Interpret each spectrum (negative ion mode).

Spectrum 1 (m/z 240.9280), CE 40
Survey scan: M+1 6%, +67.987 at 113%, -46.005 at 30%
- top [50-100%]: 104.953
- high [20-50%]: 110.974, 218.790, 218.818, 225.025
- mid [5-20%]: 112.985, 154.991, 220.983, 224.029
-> Likely inorganic or metal-containing ion. tR 11.3 min.

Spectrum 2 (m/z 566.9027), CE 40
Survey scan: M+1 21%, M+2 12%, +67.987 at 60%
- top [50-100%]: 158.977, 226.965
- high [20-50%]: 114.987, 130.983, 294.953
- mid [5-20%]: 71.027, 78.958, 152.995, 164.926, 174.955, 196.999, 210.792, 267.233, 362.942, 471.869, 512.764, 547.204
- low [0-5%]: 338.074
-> Likely inorganic or metal-containing ion. tR 11.3 min.

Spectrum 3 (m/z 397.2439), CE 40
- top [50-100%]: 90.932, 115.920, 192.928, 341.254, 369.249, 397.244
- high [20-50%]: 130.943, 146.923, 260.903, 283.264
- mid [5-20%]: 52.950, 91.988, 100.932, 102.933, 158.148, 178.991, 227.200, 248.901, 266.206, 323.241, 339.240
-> Mass differences fit CO to 369.249. The spectrum may be mixed. tR 11.3 min.

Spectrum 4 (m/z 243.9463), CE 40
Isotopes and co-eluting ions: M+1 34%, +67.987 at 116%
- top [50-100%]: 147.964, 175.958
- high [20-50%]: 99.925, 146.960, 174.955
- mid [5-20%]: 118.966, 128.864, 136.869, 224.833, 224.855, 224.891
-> Likely inorganic or metal-containing ion. tR 11.3 min.

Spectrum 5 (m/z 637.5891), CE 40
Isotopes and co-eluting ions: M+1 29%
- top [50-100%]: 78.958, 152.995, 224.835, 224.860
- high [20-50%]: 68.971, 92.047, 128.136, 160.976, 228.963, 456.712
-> Likely inorganic or metal-containing ion. tR 11.3 min.

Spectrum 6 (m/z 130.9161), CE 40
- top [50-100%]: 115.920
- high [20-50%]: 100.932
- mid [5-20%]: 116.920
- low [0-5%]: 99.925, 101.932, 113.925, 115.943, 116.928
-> Likely inorganic or metal-containing ion. The spectrum may be mixed. tR 11.3 min.

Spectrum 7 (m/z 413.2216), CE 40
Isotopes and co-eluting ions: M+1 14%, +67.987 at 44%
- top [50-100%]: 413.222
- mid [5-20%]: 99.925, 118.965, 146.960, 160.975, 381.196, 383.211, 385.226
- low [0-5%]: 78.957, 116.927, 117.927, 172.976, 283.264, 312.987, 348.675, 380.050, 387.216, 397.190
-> Mass differences fit CO to 385.226, CH2O to 383.211, CH4O to 381.196. tR 11.3 min.

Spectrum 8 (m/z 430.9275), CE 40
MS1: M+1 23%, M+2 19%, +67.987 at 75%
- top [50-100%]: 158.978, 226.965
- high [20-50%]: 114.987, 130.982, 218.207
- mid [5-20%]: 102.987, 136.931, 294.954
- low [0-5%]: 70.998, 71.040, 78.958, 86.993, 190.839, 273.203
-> Likely inorganic or metal-containing ion. tR 11.3 min.

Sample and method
Sample origin: Edwardsiella tarda
Acquired on: Agilent 6470A
Preparation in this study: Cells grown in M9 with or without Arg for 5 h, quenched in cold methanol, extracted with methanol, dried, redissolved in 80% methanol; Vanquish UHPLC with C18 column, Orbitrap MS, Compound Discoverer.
Sample metadata: material: Bacterial cells; medium: M9 minimal medium; treatment: exogenous L-arginine; time: 5 h; strain: ATCC 15947
Project: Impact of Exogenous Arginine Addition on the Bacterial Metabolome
